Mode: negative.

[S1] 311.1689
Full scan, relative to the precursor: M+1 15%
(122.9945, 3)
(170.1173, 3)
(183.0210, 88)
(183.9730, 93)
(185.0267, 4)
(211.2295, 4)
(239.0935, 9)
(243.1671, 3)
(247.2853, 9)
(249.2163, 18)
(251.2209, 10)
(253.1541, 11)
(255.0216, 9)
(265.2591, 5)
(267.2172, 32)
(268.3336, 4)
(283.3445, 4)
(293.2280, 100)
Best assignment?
Best ion formula, uncertain: C17H27O3S-. This scan alone may not settle the call. Some main peaks are unassigned, so the spectrum may be mixed. Retention 5320 s. Collision energy 35.

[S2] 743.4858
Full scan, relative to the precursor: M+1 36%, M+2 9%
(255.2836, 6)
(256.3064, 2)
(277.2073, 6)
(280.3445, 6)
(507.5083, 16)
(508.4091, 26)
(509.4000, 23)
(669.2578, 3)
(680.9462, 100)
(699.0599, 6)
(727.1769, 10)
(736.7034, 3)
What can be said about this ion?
Best ion formula, uncertain: C40H72O10P-. This scan alone may not settle the call. Some main peaks are unassigned, so the spectrum may be mixed. Retention 4926 s. Collision energy 35.

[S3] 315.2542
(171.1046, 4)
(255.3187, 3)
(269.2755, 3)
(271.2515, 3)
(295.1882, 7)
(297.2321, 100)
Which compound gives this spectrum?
Best ion formula, uncertain: C18H35O4-. Some main peaks are unassigned, so the spectrum may be mixed. Retention 5036 s. Collision energy 35.

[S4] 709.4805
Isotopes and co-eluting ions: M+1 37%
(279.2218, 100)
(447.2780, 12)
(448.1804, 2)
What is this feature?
The ion is C40H70O8P-. This scan alone may not settle the call. Some main peaks are unassigned, so the spectrum may be mixed. Retention 5071 s. Collision energy 35.

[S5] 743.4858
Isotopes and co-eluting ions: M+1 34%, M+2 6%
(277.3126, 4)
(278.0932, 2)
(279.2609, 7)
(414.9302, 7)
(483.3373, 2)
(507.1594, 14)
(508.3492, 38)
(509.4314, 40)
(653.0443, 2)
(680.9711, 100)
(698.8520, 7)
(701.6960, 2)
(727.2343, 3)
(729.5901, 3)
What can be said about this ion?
Best ion formula, uncertain: C40H72O10P-. Another ion of the same compound would help confirm this. Some main peaks are unassigned, so the spectrum may be mixed. Retention 5369 s. Collision energy 35.

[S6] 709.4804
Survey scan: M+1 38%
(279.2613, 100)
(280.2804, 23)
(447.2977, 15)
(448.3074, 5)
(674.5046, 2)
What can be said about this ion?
Best ion formula, uncertain: C40H70O8P-. This scan alone may not settle the call. Some main peaks are unassigned, so the spectrum may be mixed. Retention 5150 s. Collision energy 35.

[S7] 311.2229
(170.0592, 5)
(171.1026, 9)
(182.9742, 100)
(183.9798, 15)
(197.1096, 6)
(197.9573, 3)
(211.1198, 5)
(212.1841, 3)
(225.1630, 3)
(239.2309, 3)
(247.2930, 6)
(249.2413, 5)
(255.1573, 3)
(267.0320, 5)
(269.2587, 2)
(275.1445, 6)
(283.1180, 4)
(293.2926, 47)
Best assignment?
Best ion formula, uncertain: C18H31O4-. This scan alone may not settle the call. Some main peaks are unassigned, so the spectrum may be mixed. The spectrum may be mixed. Retention 4850 s. Collision energy 35.

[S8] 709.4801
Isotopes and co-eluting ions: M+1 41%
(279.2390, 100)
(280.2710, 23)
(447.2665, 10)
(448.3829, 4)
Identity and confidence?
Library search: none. Candidate ion formulas, none certain: C34H71N4O7P2- (score 0.20, explains 63%). Retention 4900 s. Collision energy 35.

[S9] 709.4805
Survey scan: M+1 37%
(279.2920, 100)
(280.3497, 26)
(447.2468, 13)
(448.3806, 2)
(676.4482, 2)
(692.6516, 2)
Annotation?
Best ion formula, uncertain: C40H70O8P-. This scan alone may not settle the call. Some main peaks are unassigned, so the spectrum may be mixed. Retention 5042 s. Collision energy 35.

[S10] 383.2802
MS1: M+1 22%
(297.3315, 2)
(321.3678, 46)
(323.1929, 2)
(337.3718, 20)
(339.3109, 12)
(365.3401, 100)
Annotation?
Best ion formula, uncertain: C22H39O5-. Some main peaks are unassigned, so the spectrum may be mixed. Retention 5272 s. Collision energy 35.

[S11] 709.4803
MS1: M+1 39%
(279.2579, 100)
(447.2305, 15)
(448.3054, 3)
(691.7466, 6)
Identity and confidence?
Best ion formula, uncertain: C40H70O8P-. This scan alone may not settle the call. Some main peaks are unassigned, so the spectrum may be mixed. Retention 5437 s. Collision energy 35.

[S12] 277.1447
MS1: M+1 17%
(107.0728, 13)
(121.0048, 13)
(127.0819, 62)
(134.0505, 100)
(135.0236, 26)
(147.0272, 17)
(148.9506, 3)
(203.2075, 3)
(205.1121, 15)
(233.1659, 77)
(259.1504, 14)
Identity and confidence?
Best ion formula, uncertain: C16H21O4-. Some main peaks are unassigned, so the spectrum may be mixed. Retention 5154 s. Collision energy 35.

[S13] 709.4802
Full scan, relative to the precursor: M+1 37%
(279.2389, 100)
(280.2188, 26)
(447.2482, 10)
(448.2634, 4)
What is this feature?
Best ion formula, uncertain: C40H70O8P-. This scan alone may not settle the call. Some main peaks are unassigned, so the spectrum may be mixed. Retention 5236 s. Collision energy 35.

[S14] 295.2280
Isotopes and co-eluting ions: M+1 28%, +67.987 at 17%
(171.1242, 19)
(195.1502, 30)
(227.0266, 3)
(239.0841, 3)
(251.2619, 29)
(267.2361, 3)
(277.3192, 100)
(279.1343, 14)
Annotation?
Best ion formula, uncertain: C18H31O3-. Some main peaks are unassigned, so the spectrum may be mixed. Retention 5288 s. Collision energy 35.

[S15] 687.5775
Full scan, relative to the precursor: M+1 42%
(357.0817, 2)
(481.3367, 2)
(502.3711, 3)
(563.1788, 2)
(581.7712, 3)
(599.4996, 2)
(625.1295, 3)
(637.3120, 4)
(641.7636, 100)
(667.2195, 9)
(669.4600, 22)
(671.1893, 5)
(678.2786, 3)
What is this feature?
Best ion formula, uncertain: C40H79O8-. Some main peaks are unassigned, so the spectrum may be mixed. Retention 5326 s. Collision energy 35.

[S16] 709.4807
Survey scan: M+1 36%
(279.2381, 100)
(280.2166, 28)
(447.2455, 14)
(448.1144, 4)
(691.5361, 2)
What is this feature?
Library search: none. Candidate ion formulas, none certain: C34H71N4O7P2- (score 0.21, explains 74%). Retention 5294 s. Collision energy 35.

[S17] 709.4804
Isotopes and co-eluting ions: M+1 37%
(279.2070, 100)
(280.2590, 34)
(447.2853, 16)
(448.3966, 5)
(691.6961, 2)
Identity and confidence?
Best ion formula, uncertain: C40H70O8P-. This scan alone may not settle the call. Retention 5464 s. Collision energy 35.

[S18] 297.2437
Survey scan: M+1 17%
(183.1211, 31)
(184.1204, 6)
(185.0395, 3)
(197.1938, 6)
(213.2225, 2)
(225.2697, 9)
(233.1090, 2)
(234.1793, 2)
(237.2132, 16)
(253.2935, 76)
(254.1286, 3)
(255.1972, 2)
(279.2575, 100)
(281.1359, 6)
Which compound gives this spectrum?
Best ion formula, uncertain: C18H33O3-. Some main peaks are unassigned, so the spectrum may be mixed. Retention 5488 s. Collision energy 35.

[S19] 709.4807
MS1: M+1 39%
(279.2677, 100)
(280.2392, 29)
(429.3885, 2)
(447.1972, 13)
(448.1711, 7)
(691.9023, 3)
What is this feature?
Best ion formula, uncertain: C40H70O8P-. This scan alone may not settle the call. Retention 5271 s. Collision energy 35.

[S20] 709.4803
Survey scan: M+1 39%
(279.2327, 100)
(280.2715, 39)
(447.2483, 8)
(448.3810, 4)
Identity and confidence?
[M-H]- of C40H71O8P; probably CCCCCC=CCC=CCCCCCCCC(=O)OCC(COP(=O)(O)OC)OC(=O)CCCCCCCC=CCC=CCCCCC or a near isomer. Class: Glycerophospholipids. Retention 5125 s. Collision energy 35.
Assigned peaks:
279.2327 = C18H31O2-
Candidates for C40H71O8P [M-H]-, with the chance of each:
0.30 CCCCC=CCC=CCCCCCCCC(=O)OCC(COP(=O)(O)OCC)OC(=O)CCCCCCCC=CCC=CCCCCC
0.14 CCCCCC=CCC=CCCCCCCCC(=O)OCC(COP(=O)(O)OC)OC(=O)CCCCCCCC=CCC=CCCCCC
0.56 none of these

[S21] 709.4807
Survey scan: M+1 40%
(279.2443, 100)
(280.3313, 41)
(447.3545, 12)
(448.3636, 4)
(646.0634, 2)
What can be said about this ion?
Best ion formula, uncertain: C40H70O8P-. This scan alone may not settle the call. Retention 5211 s. Collision energy 35.

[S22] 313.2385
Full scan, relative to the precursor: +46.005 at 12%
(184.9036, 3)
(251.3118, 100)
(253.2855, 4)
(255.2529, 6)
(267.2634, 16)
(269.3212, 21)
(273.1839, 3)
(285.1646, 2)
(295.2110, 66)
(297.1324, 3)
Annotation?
Best ion formula, uncertain: C18H33O4-. Some main peaks are unassigned, so the spectrum may be mixed. Retention 5475 s. Collision energy 35.

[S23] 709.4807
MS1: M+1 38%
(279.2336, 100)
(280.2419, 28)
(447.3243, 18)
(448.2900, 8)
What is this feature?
[M-H]- of C40H71O8P; a weak lead is CCCCCC=CCC=CCCCCCCCC(=O)OCC(COP(=O)(O)OC)OC(=O)CCCCCCCC=CCC=CCCCCC or something close to it. Retention 5185 s. Collision energy 35.
Assigned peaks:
279.2336 = C18H31O2-
447.3243 = C24H48O5P-
Candidates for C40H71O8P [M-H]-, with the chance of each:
0.16 CCCCCC=CCC=CCCCCCCCC(=O)OCC(COP(=O)(O)OC)OC(=O)CCCCCCCC=CCC=CCCCCC
0.09 CCCCC=CCC=CCCCCCCCC(=O)OCC(COP(=O)(O)OCC)OC(=O)CCCCCCCC=CCC=CCCCCC
0.04 CCCC=CCC=CCCCCCCCC(=O)OCC(COP(=O)(O)OCCC)OC(=O)CCCCCCCC=CCC=CCCCCC
0.71 none of these

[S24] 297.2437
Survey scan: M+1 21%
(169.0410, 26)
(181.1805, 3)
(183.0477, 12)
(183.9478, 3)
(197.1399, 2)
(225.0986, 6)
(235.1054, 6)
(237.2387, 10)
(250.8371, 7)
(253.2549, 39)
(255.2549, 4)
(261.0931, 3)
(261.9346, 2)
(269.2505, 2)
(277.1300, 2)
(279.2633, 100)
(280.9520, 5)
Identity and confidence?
Best ion formula, uncertain: C18H33O3-. Some main peaks are unassigned, so the spectrum may be mixed. Retention 5462 s. Collision energy 35.

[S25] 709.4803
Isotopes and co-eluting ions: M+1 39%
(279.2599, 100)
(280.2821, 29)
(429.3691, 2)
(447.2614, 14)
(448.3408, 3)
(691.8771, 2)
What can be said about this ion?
Best ion formula, uncertain: C40H70O8P-. This scan alone may not settle the call. Some main peaks are unassigned, so the spectrum may be mixed. Retention 5384 s. Collision energy 35.

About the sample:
Mass spectrometer: LTQ-FT (Thermo Fisher Scientific)
Run details: blank or medium control
Project: LC-MS analysis of parsley
Accession: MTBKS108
